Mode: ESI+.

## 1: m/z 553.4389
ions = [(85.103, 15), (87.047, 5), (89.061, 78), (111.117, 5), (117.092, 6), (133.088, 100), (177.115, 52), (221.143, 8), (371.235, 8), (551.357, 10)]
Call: Tentative composition C28H61N2O8+. This ion alone may not settle the call. Estimated probability 0.79. Eluted at 440 s.

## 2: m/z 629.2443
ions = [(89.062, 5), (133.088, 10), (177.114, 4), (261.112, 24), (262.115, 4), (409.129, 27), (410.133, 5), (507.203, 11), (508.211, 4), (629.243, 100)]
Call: Tentative composition C36H37O10+. This ion alone may not settle the call. Estimated probability 0.53. Eluted at 465 s.

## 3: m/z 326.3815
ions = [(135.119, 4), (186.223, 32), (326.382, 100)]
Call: Tentatively Didecyl-dimethylammonium, CCCCCCCCCC[N+](C)(C)CCCCCCCCCC or a related isomer (C22H48N, [M]+). This scan alone may not settle the call. Estimated probability 0.55. Eluted at 475 s.
Structure candidates for C22H48N [M]+, most likely first: Didecyl-dimethylammonium, CCCCCCCCCC[N+](C)(C)CCCCCCCCCC, p=55%; decyl-dimethyl-(8-methylnonyl)azanium, CCCCCCCCCC[N+](C)(C)CCCCCCCC(C)C, p=5%; none of these, p=40%

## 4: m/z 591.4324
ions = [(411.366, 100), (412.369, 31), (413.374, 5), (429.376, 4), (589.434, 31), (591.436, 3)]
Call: Tentative composition C35H59O7+. This scan alone may not settle the call. Estimated probability 0.67. Eluted at 479 s.
Structure candidates for C35H58O7 [M+H]+, most likely first: CCC(CCC(C)C1CCC2C3C(=O)C=C4CC(OC5OC(CO)C(O)C(O)C5O)CCC4(C)C3CCC12C)C(C)C, p=18%; none of these, p=82%

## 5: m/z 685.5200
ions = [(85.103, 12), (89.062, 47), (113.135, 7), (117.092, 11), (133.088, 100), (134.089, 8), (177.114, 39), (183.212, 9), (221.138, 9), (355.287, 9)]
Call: Fragment formulas: 221.138 C10H21O5+, 177.114 C8H17O4+, 133.088 C6H13O3+, 117.092 C6H13O2+, 89.062 C4H9O2+, 85.103 C6H13+. Likely formula C35H72O12 ([M+H]+, ion C35H73O12+). Estimated probability 0.89. Eluted at 440 s.
Structure candidates for C35H72O12 [M+H]+, most likely first: CCCCCCCCCCCCCOCCOCCOCCOCCOCCOCCOCCOCCOCCOCCOCCO, p=42%; CC(C)CCCCCCCCCCOCCOCCOCCOCCOCCOCCOCCOCCOCCOCCOCCO, p=5%; none of these, p=53%

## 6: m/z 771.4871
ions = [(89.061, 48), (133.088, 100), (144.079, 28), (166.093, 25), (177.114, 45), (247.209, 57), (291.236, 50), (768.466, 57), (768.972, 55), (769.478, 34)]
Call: Small ions: 89.061 C4H9O2+. Eluted at 416 s.

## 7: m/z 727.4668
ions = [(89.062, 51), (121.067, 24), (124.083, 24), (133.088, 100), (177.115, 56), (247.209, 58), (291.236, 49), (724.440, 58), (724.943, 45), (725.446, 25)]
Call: Small ions: 89.062 C4H9O2+. Eluted at 416 s.

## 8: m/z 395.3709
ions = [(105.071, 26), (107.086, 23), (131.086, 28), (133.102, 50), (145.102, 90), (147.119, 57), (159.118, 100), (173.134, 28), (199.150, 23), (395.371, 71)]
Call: Main product ions: 159.118 C12H15+, 147.119 C11H15+, 145.102 C11H13+, 133.102 C10H13+. Likely formula C29H50O2 ([M+H-2H2O]+, ion C29H47+). Estimated probability 0.90. Eluted at 474 s.

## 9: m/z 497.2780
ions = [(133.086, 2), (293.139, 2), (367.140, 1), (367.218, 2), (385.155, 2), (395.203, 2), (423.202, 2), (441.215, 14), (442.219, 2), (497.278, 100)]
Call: Tentative composition C24H42NaO9+. This scan alone may not settle the call. Estimated probability 0.69. Eluted at 462 s.

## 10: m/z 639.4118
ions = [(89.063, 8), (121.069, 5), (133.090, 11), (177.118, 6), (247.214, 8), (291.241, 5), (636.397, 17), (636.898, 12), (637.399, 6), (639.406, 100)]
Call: Tentative composition C33H60NaO10+. This scan alone may not settle the call. Eluted at 420 s.

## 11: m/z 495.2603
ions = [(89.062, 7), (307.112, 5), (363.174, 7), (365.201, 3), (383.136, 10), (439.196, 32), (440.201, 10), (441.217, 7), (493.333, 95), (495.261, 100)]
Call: Tentative composition C30H40O4P+. This scan alone may not settle the call. Eluted at 484 s.

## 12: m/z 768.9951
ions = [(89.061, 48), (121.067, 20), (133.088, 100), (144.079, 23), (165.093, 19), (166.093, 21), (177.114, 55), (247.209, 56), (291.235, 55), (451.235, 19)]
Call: Small ions: 89.061 C4H9O2+. Eluted at 416 s.

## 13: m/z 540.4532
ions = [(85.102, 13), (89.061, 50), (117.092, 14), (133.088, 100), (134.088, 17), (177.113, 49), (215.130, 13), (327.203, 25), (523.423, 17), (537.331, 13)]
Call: Tentatively CCCCCCCCCCCCCCOCCOCCOCCOCCOCCOCCOCCO or a related isomer (C28H58O8, [M+NH4]+). This scan alone may not settle the call. Estimated probability 0.57. Eluted at 472 s.
Structure candidates for C28H58O8 [M+NH4]+, most likely first: CCCCCCCCCCCCCCOCCOCCOCCOCCOCCOCCOCCO, p=57%; none of these, p=43%

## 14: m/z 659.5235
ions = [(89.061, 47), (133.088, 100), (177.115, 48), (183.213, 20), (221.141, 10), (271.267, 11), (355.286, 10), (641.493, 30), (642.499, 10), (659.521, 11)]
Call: Small ions: 89.061 C4H9O2+. Eluted at 447 s.

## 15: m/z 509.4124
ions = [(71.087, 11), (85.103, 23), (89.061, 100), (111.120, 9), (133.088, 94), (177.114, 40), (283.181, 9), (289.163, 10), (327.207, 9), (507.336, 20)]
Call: Tentative composition C27H57O8+. Estimated probability 0.52. Eluted at 440 s.
Structure candidates for C27H56O8 [M+H]+, most likely first: CCCCCCCCCCCCCOCCOCCOCCOCCOCCOCCOCCO, p=21%; CC(C)CCCCCCCCCCOCCOCCOCCOCCOCCOCCOCCO, p=4%; none of these, p=75%

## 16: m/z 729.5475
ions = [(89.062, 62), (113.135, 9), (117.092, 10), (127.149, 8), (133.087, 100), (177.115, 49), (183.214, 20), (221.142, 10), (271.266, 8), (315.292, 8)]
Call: Small ions: 127.149 C9H19+, 89.062 C4H9O2+. Eluted at 445 s.

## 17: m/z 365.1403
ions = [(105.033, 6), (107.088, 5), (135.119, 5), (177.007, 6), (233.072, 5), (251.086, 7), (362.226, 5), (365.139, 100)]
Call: Tentative composition C20H22NaO5+. This scan alone may not settle the call. Eluted at 456 s.

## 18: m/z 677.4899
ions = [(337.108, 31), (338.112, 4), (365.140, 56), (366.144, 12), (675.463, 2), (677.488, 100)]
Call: Tentative composition C34H70NaO11+. This ion alone may not settle the call. Eluted at 468 s.

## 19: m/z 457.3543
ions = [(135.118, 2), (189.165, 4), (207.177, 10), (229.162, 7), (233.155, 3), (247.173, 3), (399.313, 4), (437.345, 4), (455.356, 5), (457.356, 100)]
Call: Tentative composition C24H50NaO6+. This ion alone may not settle the call. Eluted at 457 s.

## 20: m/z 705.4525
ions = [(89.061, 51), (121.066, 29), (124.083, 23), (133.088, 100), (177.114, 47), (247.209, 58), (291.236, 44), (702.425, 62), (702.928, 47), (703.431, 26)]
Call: Small ions: 89.061 C4H9O2+. Eluted at 416 s.

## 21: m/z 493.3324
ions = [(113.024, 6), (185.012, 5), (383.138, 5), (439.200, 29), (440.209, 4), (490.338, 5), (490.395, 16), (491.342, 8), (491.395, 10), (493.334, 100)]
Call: Tentative composition C30H46NaO4+. This ion alone may not settle the call. Eluted at 483 s.

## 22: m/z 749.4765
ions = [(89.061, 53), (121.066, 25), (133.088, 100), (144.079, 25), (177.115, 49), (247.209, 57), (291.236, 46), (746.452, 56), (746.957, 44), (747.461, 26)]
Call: Small ions: 89.061 C4H9O2+. Eluted at 415 s.

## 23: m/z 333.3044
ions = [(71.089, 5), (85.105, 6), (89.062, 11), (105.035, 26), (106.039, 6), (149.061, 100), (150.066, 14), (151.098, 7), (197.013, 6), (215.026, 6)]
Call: Ion formula C19H41O4+; adduct and structure open. This scan alone may not settle the call. Some main peaks are unassigned, so the spectrum may be mixed. Eluted at 442 s.

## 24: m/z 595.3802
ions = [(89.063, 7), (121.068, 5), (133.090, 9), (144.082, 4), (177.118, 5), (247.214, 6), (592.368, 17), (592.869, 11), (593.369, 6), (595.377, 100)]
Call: Tentative composition C31H56NaO9+. This scan alone may not settle the call. Eluted at 422 s.

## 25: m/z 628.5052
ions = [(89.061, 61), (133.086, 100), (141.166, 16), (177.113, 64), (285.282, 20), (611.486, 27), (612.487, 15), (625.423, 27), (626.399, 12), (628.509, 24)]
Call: Likely formula C32H66O10 ([M+NH4]+, ion C32H70NO10+). This scan alone may not settle the call. Estimated probability 0.75. Eluted at 483 s.
Structure candidates for C32H66O10 [M+NH4]+, most likely first: CCCCCCCCCCCCCCOCCOCCOCCOCCOCCOCCOCCOCCOCCO, p=35%; CCCCCCCCOCCOCCOCCOCCOCCOCCOCCOCCOCCOCCCCCC, p=4%; CCCCCCCOCCOCCOCCOCCOCCOCCOCCOCCOCCOCCCCCCC, p=4%; none of these, p=57%

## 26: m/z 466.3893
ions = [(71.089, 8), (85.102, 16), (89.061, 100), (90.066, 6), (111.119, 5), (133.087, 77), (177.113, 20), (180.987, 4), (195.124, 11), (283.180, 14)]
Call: Small ions: 89.061 C4H9O2+, 85.102 C6H13+. Eluted at 458 s.

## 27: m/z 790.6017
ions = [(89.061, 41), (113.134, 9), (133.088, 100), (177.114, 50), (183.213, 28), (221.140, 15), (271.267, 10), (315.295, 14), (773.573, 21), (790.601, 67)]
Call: Mass differences fit NH3 to 773.573. Small ions: 113.134 C8H17+, 89.061 C4H9O2+. Eluted at 446 s.

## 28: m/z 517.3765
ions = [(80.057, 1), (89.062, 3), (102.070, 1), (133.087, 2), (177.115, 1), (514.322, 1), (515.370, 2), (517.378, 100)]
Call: Tentatively Dodecylheptaglycol, CCCCCCCCCCCCOCCOCCOCCOCCOCCOCCOCCO or a related isomer (C26H54O8, [M+Na]+). This ion alone may not settle the call. Estimated probability 0.50. Eluted at 442 s.

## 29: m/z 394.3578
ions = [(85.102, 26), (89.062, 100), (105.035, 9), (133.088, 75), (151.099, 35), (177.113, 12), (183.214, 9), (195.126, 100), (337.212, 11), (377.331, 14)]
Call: Peaks explained: 377.331 C21H45O5+, 85.102 C6H13+. Likely formula C21H44O5 ([M+NH4]+, ion C21H48NO5+). Eluted at 453 s.

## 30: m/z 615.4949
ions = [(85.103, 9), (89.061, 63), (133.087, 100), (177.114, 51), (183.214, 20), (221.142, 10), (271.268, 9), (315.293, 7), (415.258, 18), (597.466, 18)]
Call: Candidate ion formulas, none certain: C34H67N2O7+ (score 0.46, explains 81%). Small ions: 89.061 C4H9O2+, 85.103 C6H13+. Eluted at 456 s.

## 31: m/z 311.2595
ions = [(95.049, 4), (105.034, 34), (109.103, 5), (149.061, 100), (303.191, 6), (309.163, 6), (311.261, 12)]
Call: Candidate ion formulas, none certain: C19H35O3+ (score 0.74, explains 81%). Under C19H35O3+: peaks explained: 109.103 C8H13+, 105.034 C7H5O+, 95.049 C6H7O+. Eluted at 462 s.

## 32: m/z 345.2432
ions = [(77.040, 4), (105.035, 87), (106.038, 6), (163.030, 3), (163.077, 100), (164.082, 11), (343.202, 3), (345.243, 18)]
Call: Main product ions: 163.077 C10H11O2+, 105.035 C7H5O+, 77.040 C6H5+. Tentative composition C22H33O3+. Estimated probability 0.75. Eluted at 480 s.

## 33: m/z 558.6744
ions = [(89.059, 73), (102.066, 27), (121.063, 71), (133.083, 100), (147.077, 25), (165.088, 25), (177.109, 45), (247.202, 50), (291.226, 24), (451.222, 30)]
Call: Small ions: 89.059 C4H9O2+. Eluted at 415 s.

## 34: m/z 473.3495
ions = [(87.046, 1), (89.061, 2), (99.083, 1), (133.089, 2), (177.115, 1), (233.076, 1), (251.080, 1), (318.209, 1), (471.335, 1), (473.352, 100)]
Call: Small ions: 89.061 C4H9O2+, 87.046 C4H7O2+. Eluted at 444 s.

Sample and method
Sample origin: Homo sapiens
MS platform: maXis
Preparation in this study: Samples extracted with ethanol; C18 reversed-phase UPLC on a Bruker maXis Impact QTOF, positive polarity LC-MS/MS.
Method: C18 RP-UPLC maXis Impact positive mode
Material: feces
Clinical group: healthy late preterm infant
